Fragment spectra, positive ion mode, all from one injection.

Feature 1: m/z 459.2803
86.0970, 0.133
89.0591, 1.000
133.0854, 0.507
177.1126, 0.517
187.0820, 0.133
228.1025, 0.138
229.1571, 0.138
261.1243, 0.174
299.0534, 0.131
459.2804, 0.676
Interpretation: By mass alone: 89.0591 C4H9O2+, 86.0970 C5H12N+. Elutes at 2.6 min.

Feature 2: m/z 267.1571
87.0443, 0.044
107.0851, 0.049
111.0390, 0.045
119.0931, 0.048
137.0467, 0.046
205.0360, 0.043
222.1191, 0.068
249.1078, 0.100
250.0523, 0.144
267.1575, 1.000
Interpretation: By mass alone: 107.0851 C8H11+, 87.0443 C4H7O2+. Elutes at 2.7 min.

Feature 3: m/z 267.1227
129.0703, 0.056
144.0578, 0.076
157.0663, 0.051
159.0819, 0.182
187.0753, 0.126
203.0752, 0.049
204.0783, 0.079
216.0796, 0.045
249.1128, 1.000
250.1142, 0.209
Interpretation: C14H19O5+; most likely C14H18O5 as [M+H]+. No structure assigned. A better scan would help confirm this. Confidence 0.91. Elutes at 2.6 min.
Fragment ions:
- 129.0703 C10H9+ loss of C4H10O5
- 187.0753 C12H11O2+ loss of C2H8O3
- 249.1128 C14H17O4+ loss of H2O

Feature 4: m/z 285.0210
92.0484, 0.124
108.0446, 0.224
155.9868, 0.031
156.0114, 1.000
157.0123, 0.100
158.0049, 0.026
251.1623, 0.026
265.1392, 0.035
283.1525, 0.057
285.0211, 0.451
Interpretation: Likely Sulfachloropyridazine, Nc1ccc(S(=O)(=O)Nc2ccc(Cl)nn2)cc1 (C10H9ClN4O2S, [M+H]+). A better scan would help confirm this. Confidence 0.74. Elutes at 2.5 min.
Fragment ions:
- 108.0446 C6H6NO+ loss of C4H4ClN3OS
- 156.0114 C6H6NO2S+ from *S(=O)(=O)c1ccc(N)cc1
- 285.0211 precursor
Chance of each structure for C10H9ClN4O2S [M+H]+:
- Sulfachloropyridazine, Nc1ccc(S(=O)(=O)Nc2ccc(Cl)nn2)cc1: 0.74
- Sulfaclozine, Nc1ccc(S(=O)(=O)Nc2cncc(Cl)n2)cc1: 0.14
- not listed: 0.12

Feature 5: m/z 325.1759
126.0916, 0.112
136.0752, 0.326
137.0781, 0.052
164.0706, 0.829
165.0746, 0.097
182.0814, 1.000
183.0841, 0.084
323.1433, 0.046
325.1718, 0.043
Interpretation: Tentative composition C16H25N2O5+. A better scan would help confirm this. Confidence 0.80. Elutes at 2.6 min.
Fragment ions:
- 126.0916 C7H12NO+ loss of C9H13NO4
- 136.0752 C8H10NO+ loss of C8H15NO4
- 164.0706 C9H10NO2+ loss of C7H15NO3
- 182.0814 C9H12NO3+ loss of C7H13NO2
- 325.1718 precursor

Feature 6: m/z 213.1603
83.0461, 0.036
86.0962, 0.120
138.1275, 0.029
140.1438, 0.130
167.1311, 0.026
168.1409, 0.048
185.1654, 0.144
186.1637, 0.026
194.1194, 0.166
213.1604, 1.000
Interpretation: The ion is C11H21N2O2+. Confidence 0.90. Elutes at 2.8 min.
Fragment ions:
- 86.0962 C5H12N+ loss of C6H9NO2
- 138.1275 C9H16N+ loss of C2H5NO2
- 140.1438 C9H18N+ loss of C2H3NO2
- 185.1654 C10H21N2O+ loss of CO
- 213.1604 precursor

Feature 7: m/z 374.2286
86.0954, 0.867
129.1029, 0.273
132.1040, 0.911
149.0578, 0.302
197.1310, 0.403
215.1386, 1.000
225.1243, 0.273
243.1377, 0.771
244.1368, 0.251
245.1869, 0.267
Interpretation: Tentative composition C17H32N3O6+. Elutes at 2.5 min.

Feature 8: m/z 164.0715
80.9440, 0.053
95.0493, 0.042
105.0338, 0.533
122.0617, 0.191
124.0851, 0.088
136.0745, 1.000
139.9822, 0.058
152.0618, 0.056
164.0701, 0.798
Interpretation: Tentative composition C9H10NO2+. A better scan would help confirm this. Elutes at 2.6 min.

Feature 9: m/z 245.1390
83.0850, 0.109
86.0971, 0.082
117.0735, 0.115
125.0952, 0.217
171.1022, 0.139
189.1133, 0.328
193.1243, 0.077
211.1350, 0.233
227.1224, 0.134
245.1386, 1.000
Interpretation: Losses from the precursor: C6H10O5 to 83.0850. By mass alone: 171.1022 C9H15O3+, 86.0971 C5H12N+, 83.0850 C6H11+. Elutes at 2.8 min.

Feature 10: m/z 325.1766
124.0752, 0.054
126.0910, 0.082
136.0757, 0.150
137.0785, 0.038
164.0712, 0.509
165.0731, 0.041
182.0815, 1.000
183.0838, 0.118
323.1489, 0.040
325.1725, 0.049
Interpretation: C16H25N2O5+; most likely C16H24N2O5 as [M+H]+. No structure assigned. A better scan would help confirm this. Confidence 0.80. Elutes at 2.6 min.
Fragment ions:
- 124.0752 C7H10NO+
- 126.0910 C7H12NO+ loss of C9H13NO4
- 136.0757 C8H10NO+ loss of C8H15NO4
- 164.0712 C9H10NO2+ loss of C7H15NO3
- 182.0815 C9H12NO3+ loss of C7H13NO2
- 325.1725 precursor

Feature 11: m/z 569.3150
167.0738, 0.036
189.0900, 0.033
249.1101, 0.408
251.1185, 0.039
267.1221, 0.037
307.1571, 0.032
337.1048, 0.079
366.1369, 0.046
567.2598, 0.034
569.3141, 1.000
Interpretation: Likely dodecaethylene glycol, OCCOCCOCCOCCOCCOCCOCCOCCOCCOCCOCCOCCO (C24H50O13, [M+Na]+). This ion alone may not settle the call. Confidence 0.74. Elutes at 2.8 min.
Fragment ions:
- 189.0900 C12H13O2+
- 267.1221 C14H19O5+
- 569.3141 precursor

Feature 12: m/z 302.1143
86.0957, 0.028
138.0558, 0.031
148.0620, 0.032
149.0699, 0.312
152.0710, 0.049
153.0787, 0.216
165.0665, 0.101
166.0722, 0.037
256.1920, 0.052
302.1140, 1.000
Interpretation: C15H16N3O4+; most likely C15H15N3O4 as [M+H]+. No structure assigned. A better scan would help confirm this. Confidence 0.76. Elutes at 2.5 min.
Fragment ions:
- 138.0558 C7H8NO2+ loss of C8H8N2O2
- 149.0699 C8H9N2O+ loss of C7H7NO3
- 152.0710 C8H10NO2+ loss of C7H6N2O2
- 153.0787 C8H11NO2+•
- 165.0665 C8H9N2O2+ loss of C7H7NO2
- 302.1140 precursor
Chance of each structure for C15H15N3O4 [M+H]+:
- Cc1ncc(CO)c(C=NNc2ccc(C(=O)O)cc2)c1O: 0.43
- Cc1ncc(CO)c(C=NN=Cc2ccc(O)c(O)c2)c1O: 0.05
- Cc1ncc(CO)c(C=NNC(=O)c2ccc(O)cc2)c1O: 0.03
- not listed: 0.49

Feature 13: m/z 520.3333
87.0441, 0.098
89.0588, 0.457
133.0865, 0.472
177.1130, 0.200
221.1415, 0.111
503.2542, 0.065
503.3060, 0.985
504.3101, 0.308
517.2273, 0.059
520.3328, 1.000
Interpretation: Likely undecaethylene glycol, OCCOCCOCCOCCOCCOCCOCCOCCOCCOCCOCCO (C22H46O12, [M+NH4]+). A better scan would help confirm this. Confidence 0.78. Elutes at 2.6 min.
Fragment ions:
- 87.0441 C4H7O2+
- 89.0588 C4H9O2+ from *CCOCCO
- 133.0865 C6H13O3+ from *CCOCCOCCO
- 177.1130 C8H17O4+ from *CCOCCOCCOCCO
- 221.1415 C13H19NO2+•
- 503.3060 C22H47O12+ loss of NH3
- 520.3328 precursor
Chance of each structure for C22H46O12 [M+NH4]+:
- undecaethylene glycol, OCCOCCOCCOCCOCCOCCOCCOCCOCCOCCOCCO: 0.78
- not listed: 0.22

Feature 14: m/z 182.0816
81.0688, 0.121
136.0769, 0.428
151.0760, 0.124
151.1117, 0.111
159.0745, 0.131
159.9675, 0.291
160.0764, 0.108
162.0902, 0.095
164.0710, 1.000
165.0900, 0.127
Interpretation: C9H12NO3+; most likely C9H11NO3 as [M+H]+. No structure assigned. Elutes at 2.6 min.

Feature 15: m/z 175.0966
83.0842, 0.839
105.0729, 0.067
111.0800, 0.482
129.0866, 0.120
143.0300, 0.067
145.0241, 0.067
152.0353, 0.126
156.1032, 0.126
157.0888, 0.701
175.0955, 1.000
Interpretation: The ion is C8H15O4+. A better scan would help confirm this. Elutes at 2.5 min.

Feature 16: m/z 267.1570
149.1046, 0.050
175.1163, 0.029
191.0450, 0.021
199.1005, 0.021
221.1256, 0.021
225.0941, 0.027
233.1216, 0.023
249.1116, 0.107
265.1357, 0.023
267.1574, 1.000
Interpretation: The ion is C13H24NaO4+. A better scan would help confirm this. Elutes at 2.5 min.

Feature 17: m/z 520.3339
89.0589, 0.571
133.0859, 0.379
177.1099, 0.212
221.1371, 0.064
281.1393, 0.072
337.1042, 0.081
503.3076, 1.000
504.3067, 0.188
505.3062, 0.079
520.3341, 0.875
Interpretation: Likely undecaethylene glycol, OCCOCCOCCOCCOCCOCCOCCOCCOCCOCCOCCO (C22H46O12, [M+NH4]+). A better scan would help confirm this. Confidence 0.78. Elutes at 2.6 min.
Fragment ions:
- 89.0589 C4H9O2+ from *CCOCCO
- 133.0859 C6H13O3+ from *CCOCCOCCO
- 281.1393 C15H21O5+
- 503.3076 C22H47O12+ loss of NH3
- 520.3341 precursor
Chance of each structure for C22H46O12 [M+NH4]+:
- undecaethylene glycol, OCCOCCOCCOCCOCCOCCOCCOCCOCCOCCOCCO: 0.78
- not listed: 0.22

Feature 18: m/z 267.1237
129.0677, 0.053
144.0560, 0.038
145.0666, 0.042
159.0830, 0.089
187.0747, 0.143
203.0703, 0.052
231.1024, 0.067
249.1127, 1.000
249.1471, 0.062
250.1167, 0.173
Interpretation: C14H19O5+; most likely C14H18O5 as [M+H]+. No structure assigned. A better scan would help confirm this. Confidence 0.91. Elutes at 2.8 min.
Fragment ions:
- 187.0747 C12H11O2+ loss of C2H8O3
- 203.0703 C12H11O3+ loss of C2H8O2
- 231.1024 C14H15O3+ loss of 2 H2O
- 249.1127 C14H17O4+ loss of H2O

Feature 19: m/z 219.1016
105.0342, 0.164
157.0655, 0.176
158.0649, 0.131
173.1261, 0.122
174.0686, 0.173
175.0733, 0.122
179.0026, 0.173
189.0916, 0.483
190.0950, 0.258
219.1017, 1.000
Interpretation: Tentative composition C13H15O3+. Elutes at 2.6 min.

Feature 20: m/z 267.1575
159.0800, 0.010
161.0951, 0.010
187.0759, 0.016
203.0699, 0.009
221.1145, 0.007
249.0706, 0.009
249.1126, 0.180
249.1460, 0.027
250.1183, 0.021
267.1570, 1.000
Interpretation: The ion is C13H24NaO4+. Elutes at 2.8 min.

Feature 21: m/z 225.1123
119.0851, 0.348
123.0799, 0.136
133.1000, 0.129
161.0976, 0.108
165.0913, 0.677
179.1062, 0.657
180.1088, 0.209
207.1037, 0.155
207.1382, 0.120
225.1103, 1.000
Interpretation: Formula candidates: C12H17O4+ (score 0.91, explains 50%). The first would be C12H16O4 as [M+H]+. Under C12H17O4+: assigned ions: 179.1062 C11H15O2+, 165.0913 C10H13O2+, 123.0799 C8H11O+, 119.0851 C9H11+. Losses from the precursor: CH2O2 to 179.1062, C2H4O2 to 165.0913. Elutes at 2.5 min.

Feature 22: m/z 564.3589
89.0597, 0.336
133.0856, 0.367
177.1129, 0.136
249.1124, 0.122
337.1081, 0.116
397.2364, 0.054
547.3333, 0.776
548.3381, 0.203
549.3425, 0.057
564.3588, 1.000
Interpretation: Likely dodecaethylene glycol, OCCOCCOCCOCCOCCOCCOCCOCCOCCOCCOCCOCCO (C24H50O13, [M+NH4]+). Confidence 0.72. Elutes at 2.7 min.
Fragment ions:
- 89.0597 C4H9O2+ from *CCOCCO
- 133.0856 C6H13O3+ from *CCOCCOCCO
- 177.1129 C8H17O4+ from *CCOCCOCCOCCO
- 249.1124 C14H17O4+
- 547.3333 C24H51O13+ loss of NH3
- 564.3588 precursor
Chance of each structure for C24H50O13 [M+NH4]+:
- dodecaethylene glycol, OCCOCCOCCOCCOCCOCCOCCOCCOCCOCCOCCOCCO: 0.72
- not listed: 0.28

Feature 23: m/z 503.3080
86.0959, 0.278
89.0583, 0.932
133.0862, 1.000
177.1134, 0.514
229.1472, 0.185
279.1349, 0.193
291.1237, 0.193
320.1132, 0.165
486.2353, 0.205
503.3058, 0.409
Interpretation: By mass alone: 133.0862 C6H13O3+, 86.0959 C5H12N+. Elutes at 2.7 min.

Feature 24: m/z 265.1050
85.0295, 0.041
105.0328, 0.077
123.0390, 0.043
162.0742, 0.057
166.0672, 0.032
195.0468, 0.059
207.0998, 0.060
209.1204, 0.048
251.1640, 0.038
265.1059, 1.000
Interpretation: Tentative composition C12H18NaO5+. A better scan would help confirm this. Elutes at 2.5 min.

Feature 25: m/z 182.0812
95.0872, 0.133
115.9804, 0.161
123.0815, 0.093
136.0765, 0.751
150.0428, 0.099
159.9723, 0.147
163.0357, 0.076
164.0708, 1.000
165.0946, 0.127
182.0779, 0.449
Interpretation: C9H12NO3+; most likely C9H11NO3 as [M+H]+. No structure assigned. A better scan would help confirm this. Confidence 0.80. Elutes at 2.6 min.
Fragment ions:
- 136.0765 C8H10NO+ loss of CH2O2
- 164.0708 C9H10NO2+ loss of H2O

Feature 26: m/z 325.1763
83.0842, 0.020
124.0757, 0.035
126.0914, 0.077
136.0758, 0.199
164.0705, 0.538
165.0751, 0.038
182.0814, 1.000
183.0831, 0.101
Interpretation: Tentative composition C16H25N2O5+. A better scan would help confirm this. Confidence 0.80. Elutes at 2.6 min.
Fragment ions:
- 126.0914 C7H12NO+ loss of C9H13NO4
- 136.0758 C8H10NO+ loss of C8H15NO4
- 164.0705 C9H10NO2+ loss of C7H15NO3
- 182.0814 C9H12NO3+ loss of C7H13NO2

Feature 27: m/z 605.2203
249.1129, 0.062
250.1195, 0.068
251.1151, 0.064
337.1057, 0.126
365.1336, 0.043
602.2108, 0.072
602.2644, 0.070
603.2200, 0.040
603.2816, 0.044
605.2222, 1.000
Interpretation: Tentative composition C28H38NaO13+. A better scan would help confirm this. Elutes at 2.6 min.

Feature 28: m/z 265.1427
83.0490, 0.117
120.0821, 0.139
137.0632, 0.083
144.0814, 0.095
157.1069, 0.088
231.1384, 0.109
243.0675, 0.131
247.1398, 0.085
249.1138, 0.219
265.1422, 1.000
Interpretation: By mass alone: 144.0814 C10H10N+, 83.0490 C5H7O+. Elutes at 2.7 min.

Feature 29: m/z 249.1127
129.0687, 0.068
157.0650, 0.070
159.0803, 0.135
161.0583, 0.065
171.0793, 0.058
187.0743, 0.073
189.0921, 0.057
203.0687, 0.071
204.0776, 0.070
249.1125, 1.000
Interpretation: The ion is C14H17O4+. A better scan would help confirm this. Elutes at 2.6 min.

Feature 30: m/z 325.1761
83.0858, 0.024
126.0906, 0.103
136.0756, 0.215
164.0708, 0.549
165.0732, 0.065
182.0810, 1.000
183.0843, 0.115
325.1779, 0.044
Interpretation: C16H25N2O5+; most likely C16H24N2O5 as [M+H]+. No structure assigned. A better scan would help confirm this. Confidence 0.80. Elutes at 2.6 min.
Fragment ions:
- 126.0906 C7H12NO+ loss of C9H13NO4
- 136.0756 C8H10NO+ loss of C8H15NO4
- 164.0708 C9H10NO2+ loss of C7H15NO3
- 182.0810 C9H12NO3+ loss of C7H13NO2
- 325.1779 precursor

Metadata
Species: Homo sapiens
Instrument: maXis
Material: feces
Title: Danone fermentation study
